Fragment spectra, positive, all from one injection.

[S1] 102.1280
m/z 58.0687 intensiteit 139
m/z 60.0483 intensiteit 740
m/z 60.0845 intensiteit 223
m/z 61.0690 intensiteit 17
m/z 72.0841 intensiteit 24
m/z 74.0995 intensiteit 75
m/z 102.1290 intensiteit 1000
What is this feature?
Tentative composition C6H16N+. RT 6.6 min.

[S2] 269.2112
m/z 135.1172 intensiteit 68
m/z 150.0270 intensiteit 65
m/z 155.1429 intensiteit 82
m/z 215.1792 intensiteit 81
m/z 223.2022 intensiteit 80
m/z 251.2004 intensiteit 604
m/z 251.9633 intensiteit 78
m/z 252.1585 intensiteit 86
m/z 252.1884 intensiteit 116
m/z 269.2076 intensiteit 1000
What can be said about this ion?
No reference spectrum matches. Tentative formulas, best first: C16H29O3+, score 0.89. If right, neutral C16H28O3, [M+H]+. Assuming C16H29O3+: peaks explained: 251.2004 C16H27O2+, 215.1792 C16H23+, 155.1429 C10H19O+, 135.1172 C10H15+. Precursor loses H2O to 251.2004, 3 H2O to 215.1792. RT 6.8 min.

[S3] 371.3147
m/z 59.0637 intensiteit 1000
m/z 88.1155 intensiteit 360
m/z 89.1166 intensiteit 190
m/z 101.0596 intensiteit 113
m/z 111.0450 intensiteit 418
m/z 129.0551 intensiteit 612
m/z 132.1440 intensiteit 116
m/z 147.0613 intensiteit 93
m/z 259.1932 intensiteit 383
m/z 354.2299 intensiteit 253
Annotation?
Tentative composition C22H43O4+. This spectrum alone may not be enough to confirm it. RT 6.9 min.

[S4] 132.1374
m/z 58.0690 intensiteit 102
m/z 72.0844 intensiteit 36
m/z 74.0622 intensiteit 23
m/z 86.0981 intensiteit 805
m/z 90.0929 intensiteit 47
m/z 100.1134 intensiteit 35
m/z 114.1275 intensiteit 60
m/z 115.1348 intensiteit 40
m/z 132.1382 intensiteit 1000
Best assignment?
Tentative composition C7H18NO+. A better scan would help confirm this. RT 7.6 min.

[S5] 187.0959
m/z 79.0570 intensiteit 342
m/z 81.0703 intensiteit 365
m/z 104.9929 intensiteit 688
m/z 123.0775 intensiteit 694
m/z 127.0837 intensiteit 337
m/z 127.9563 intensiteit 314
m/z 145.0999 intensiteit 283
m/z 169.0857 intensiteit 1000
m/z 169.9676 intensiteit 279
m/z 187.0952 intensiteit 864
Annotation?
Tentative composition C9H15O4+. This spectrum alone may not be enough to confirm it. RT 7.7 min.

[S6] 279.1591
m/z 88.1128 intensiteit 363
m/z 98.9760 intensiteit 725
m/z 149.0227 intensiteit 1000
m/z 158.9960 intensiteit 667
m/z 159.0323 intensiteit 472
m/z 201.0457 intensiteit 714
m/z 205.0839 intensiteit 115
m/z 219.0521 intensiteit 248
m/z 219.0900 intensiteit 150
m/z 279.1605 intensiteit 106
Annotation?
Reads as calcium adduct ion (CaC10H27N2O4+). (p = 0.73). RT 7.7 min.

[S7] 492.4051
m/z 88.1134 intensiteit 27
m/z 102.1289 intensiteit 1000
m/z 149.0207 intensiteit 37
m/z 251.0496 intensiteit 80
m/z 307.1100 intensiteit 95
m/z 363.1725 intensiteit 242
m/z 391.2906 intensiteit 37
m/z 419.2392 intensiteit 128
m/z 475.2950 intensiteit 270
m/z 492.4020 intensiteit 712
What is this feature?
Tentative composition C30H54NO4+. This spectrum alone may not be enough to confirm it. RT 7.7 min.

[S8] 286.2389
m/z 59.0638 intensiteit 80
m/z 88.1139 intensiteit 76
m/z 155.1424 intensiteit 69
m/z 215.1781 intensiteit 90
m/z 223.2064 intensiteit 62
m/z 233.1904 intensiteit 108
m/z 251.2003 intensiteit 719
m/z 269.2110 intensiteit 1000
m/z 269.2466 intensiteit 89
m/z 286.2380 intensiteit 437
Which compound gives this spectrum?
Tentative composition C16H32NO3+. (p = 0.80). RT 7.8 min.
Peaks:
155.1424: C10H19O+
215.1781: C16H23+ loss of H9NO3
223.2064: C15H27O+ loss of CH5NO2
233.1904: C16H25O+ loss of 2 H2O + NH3
251.2003: C16H27O2+ loss of H2O + NH3
269.2110: C16H29O3+ loss of NH3
286.2380: C16H32NO3+ precursor

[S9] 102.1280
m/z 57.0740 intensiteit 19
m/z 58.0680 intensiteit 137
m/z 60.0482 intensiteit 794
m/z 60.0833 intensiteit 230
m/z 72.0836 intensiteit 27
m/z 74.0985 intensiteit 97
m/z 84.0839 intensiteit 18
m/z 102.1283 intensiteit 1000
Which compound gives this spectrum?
Tentative composition C6H16N+. Some main peaks are unassigned, so the spectrum may be mixed. RT 7.9 min.

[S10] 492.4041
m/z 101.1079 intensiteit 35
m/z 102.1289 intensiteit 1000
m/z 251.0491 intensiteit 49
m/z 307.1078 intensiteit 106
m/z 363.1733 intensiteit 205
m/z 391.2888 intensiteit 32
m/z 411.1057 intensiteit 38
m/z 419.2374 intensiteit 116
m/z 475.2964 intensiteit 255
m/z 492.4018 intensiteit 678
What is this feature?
Tentative composition C30H54NO4+. This spectrum alone may not be enough to confirm it. RT 7.9 min.

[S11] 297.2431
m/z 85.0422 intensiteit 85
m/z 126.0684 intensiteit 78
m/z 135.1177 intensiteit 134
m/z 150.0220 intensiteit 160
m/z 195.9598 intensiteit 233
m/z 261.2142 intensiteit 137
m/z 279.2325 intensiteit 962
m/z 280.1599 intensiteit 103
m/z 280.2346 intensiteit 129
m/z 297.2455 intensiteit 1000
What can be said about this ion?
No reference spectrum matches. Tentative formulas, best first: C18H33O3+, score 0.48. Precursor loses H2O to 279.2325. RT 17.9 min.

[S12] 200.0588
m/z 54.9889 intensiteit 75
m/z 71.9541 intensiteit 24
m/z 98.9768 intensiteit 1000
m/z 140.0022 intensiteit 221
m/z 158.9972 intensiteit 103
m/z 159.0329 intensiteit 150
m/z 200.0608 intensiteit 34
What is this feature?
Reads as calcium adduct ion (CaC7H14NO3+). (p = 0.58). RT 18.0 min.

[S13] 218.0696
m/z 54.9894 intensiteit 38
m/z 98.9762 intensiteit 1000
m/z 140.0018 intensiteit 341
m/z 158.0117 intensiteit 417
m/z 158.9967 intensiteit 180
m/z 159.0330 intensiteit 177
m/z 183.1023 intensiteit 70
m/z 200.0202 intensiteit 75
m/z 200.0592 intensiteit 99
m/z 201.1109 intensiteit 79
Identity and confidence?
Reads as calcium adduct ion (CaC7H16NO4+). (p = 0.62). RT 18.0 min.

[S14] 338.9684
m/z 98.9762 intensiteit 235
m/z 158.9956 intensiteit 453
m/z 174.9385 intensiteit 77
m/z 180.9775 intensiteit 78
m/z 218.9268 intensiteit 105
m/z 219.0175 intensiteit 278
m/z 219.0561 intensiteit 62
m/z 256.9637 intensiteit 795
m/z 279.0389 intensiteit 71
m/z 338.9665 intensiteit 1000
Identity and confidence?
Reads as inorganic or metal-containing ion. A better scan would help confirm this. (p = 0.75). RT 18.1 min.

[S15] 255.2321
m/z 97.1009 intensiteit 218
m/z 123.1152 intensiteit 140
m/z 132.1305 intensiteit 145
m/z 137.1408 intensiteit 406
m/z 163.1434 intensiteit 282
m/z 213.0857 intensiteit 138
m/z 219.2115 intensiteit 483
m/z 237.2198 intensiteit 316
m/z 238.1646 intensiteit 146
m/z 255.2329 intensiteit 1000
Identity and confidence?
Ion formula C16H31O2+; adduct and structure open. RT 18.1 min.

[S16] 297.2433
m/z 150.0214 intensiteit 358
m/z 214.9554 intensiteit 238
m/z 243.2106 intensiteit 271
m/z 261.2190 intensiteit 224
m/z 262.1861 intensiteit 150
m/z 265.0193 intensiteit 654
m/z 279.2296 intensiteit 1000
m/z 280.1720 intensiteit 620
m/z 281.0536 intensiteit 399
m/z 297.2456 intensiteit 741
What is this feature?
Ion formula C18H33O3+; adduct and structure open. A better scan would help confirm this. RT 18.1 min.

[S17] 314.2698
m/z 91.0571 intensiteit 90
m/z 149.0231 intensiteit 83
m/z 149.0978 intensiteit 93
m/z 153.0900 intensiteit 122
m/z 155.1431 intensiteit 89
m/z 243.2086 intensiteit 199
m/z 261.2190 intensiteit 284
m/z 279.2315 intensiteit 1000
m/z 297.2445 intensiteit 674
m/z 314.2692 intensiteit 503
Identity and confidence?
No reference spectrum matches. Formula: undetermined. Precursor loses H2O + NH3 to 279.2315. Low-mass fragments fit 155.1431 C10H19O+. RT 18.1 min.

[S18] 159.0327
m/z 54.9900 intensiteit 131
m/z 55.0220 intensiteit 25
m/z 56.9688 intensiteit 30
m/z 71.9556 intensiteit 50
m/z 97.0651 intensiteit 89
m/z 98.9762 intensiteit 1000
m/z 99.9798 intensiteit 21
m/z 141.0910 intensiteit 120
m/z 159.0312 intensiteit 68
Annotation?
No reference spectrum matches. Formula: undetermined. RT 18.2 min.

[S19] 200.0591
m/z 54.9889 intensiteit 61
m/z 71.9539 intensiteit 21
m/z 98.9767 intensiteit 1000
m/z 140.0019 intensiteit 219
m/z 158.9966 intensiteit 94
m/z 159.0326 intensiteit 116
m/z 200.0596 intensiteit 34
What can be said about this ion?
Reads as calcium adduct ion (CaC7H14NO3+). (p = 0.58). RT 18.2 min.

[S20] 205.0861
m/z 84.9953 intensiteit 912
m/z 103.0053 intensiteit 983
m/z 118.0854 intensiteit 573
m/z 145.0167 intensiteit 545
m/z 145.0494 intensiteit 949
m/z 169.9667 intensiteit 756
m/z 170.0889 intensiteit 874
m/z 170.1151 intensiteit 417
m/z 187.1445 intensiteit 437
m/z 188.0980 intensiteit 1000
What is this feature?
Tentative composition C12H13O3+. This spectrum alone may not be enough to confirm it. Some main peaks are unassigned, so the spectrum may be mixed. RT 18.3 min.

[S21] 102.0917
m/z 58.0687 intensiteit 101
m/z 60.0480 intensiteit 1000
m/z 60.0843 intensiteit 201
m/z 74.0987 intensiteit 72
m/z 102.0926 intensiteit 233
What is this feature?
Tentative composition C5H12NO+. RT 19.3 min.

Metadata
Study design: Glioblastoma stem-like cells (GSC 8-11) were transduced with lentiviral shRNA against ACADM (two hairpins) or a scrambled control to see how lipid levels change when ACADM is knocked down. Each sample was split into four replicates for lipidomics.
This injection: run type: standard; material: standard lipid mix
Project: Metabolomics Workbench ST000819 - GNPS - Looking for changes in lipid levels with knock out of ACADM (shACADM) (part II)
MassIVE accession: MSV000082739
